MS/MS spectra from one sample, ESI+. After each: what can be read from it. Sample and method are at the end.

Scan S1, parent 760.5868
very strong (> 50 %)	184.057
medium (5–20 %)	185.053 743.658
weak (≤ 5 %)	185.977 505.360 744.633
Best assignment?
Tentative composition C42H83NO8P+. Observed at 58.7 min.

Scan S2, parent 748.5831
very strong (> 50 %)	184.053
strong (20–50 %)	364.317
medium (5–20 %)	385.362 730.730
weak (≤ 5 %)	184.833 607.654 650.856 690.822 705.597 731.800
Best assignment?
Tentative composition C41H83NO8P+. Observed at 57.7 min.

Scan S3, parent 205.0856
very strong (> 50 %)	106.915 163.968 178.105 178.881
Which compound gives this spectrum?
Tentative composition C12H13O3+. Observed at 57.7 min.

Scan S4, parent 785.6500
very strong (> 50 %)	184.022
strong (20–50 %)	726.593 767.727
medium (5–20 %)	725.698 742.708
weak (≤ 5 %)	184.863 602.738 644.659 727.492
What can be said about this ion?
Tentative composition C45H90N2O6P+. Observed at 58.6 min.

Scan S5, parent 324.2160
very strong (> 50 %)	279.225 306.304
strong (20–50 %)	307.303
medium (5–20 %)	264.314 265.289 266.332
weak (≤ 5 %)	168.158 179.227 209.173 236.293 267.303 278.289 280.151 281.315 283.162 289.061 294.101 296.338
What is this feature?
Tentative composition C18H30NO4+. Some main peaks are unassigned, so the spectrum may be mixed. Observed at 57.8 min.

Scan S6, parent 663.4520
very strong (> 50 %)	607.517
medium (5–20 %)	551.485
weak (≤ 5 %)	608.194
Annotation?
Ion formula C42H64O4P+; adduct and structure open. This scan alone may not settle the call. Some main peaks are unassigned, so the spectrum may be mixed. Observed at 58.0 min.

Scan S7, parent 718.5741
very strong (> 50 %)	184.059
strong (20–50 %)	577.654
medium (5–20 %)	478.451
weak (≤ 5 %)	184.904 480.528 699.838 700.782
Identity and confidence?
Candidate ion formulas, none certain: C40H81NO7P+ (54% of fragment height). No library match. Observed at 57.5 min.

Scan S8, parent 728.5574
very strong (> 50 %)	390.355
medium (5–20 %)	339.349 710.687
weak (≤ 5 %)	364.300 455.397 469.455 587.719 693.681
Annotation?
Tentative composition C41H79NO7P+. This scan alone may not settle the call. Observed at 57.9 min.

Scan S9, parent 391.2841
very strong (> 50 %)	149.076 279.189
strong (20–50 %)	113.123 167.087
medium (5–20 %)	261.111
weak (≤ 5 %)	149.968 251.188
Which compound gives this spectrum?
Tentative composition C24H39O4+. Some main peaks are unassigned, so the spectrum may be mixed. Observed at 58.0 min.

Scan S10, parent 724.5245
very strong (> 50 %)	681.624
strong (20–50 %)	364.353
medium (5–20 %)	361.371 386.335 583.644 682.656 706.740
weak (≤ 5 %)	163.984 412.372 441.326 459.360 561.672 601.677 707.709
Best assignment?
Ion formula C39H76NNaO7P+; adduct and structure open. This scan alone may not settle the call. Some main peaks are unassigned, so the spectrum may be mixed. Observed at 57.6 min.

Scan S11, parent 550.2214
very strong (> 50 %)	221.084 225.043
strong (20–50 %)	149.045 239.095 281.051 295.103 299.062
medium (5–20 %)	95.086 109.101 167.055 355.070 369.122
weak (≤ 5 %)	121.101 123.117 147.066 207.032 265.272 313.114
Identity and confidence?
Low-mass fragments fit 109.101 C8H13+, 95.086 C7H11+. No confident formula. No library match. Observed at 58.3 min.

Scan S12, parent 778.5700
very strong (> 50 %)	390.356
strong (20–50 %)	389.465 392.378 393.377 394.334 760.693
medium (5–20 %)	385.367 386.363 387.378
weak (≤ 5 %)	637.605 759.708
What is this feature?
Ion formula C45H81NO7P+; adduct and structure open. This scan alone may not settle the call. Some main peaks are unassigned, so the spectrum may be mixed. Observed at 57.4 min.

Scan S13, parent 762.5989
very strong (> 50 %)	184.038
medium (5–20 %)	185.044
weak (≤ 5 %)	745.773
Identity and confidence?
Probably PC 34:0, C42H84NO8P, as [M+H]+. Observed at 58.8 min.
Peak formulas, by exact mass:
  184.038: C11H6NO2+

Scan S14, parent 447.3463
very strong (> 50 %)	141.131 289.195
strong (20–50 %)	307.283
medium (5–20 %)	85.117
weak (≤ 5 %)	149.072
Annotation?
Tentative composition C28H47O4+. This scan alone may not settle the call. Some main peaks are unassigned, so the spectrum may be mixed. Observed at 58.7 min.

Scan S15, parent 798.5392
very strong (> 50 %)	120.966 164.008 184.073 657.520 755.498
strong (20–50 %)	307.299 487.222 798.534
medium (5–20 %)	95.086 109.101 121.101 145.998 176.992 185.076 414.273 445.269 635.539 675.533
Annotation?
Ion formula C45H78NNaO7P+; adduct and structure open. Observed at 57.6 min.
Peak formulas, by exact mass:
  95.086: C7H11+
  109.101: C8H13+
  121.101: C9H13+
  145.998: C2H6NNaO3P+
  164.008: C2H8NNaO4P+
  176.992: C3H7NaO5P+
  414.273: C20H42NNaO4P+
  487.222: C25H37NaO6P+
  755.498: C43H73NaO7P+
  798.534: C45H78NNaO7P+ precursor

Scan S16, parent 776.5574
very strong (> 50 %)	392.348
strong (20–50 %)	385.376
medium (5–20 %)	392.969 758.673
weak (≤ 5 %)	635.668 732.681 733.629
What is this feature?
Ion formula C45H79NO7P+; adduct and structure open. This scan alone may not settle the call. Observed at 57.4 min.

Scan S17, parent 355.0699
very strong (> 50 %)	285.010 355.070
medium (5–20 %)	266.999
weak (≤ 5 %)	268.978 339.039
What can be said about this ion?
Likely siloxane background ion. Observed at 58.1 min.

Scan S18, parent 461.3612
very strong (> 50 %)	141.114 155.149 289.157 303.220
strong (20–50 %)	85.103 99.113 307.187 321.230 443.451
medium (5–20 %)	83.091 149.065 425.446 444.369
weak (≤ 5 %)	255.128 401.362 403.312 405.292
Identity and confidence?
Ion formula C29H49O4+; adduct and structure open. This scan alone may not settle the call. Some main peaks are unassigned, so the spectrum may be mixed. Observed at 57.8 min.

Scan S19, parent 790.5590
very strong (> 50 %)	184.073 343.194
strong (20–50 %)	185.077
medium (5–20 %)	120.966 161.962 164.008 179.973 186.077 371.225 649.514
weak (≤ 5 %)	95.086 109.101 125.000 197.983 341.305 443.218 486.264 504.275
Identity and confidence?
Ion C42H81NO10P+, likely [M+H]+ of C42H80NO10P; structure open. Observed at 57.9 min.
Peak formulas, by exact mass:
  95.086: C7H11+
  109.101: C8H13+
  125.000: C2H6O4P+
  184.073: C5H15NO4P+
  343.194: C24H25NO+•
  504.275: C24H43NO8P+
  649.514: C36H74O7P+

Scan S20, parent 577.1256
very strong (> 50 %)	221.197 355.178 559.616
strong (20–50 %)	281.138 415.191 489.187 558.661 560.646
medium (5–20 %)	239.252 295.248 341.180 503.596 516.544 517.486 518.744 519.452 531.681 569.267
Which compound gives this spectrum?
Likely siloxane background ion. This scan alone may not settle the call. Observed at 58.1 min.

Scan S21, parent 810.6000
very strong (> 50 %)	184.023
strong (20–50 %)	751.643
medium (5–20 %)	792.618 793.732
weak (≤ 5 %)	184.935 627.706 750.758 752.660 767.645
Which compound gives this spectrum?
Tentative composition C46H85NO8P+. Observed at 58.5 min.

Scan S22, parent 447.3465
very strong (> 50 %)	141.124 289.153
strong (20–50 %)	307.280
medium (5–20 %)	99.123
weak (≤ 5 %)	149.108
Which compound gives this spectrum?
Tentative composition C28H47O4+. Some main peaks are unassigned, so the spectrum may be mixed. Observed at 57.7 min.

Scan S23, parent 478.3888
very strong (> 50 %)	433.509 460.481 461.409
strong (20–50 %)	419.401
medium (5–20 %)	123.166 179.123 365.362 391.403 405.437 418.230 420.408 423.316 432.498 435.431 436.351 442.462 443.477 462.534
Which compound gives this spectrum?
Tentative composition C29H52NO4+. This scan alone may not settle the call. Observed at 57.5 min.

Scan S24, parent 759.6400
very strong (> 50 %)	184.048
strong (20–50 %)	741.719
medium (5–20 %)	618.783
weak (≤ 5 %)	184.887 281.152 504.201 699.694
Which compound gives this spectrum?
Tentative composition C43H88N2O6P+. This scan alone may not settle the call. Observed at 58.0 min.

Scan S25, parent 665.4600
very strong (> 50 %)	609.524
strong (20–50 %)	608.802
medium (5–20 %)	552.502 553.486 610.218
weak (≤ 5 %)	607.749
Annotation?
Tentative composition C42H64O4P+. What was isolated is the M+2 isotope of that ion. Observed at 58.3 min.

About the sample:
Organism or sample type: Mus musculus; MERS coronavirus
MS platform: LTQ Orbitrap Velos
Run details: time: day 7; material: lung; dose: 5x10^4 pfu; method: lipidomics LC-MS/MS positive mode, LTQ Orbitrap Velos, HSS T3; treatment: icMERS-CoV MA1 infection, 5x10^4 pfu; strain: C57BL/6J-hDPP4
Data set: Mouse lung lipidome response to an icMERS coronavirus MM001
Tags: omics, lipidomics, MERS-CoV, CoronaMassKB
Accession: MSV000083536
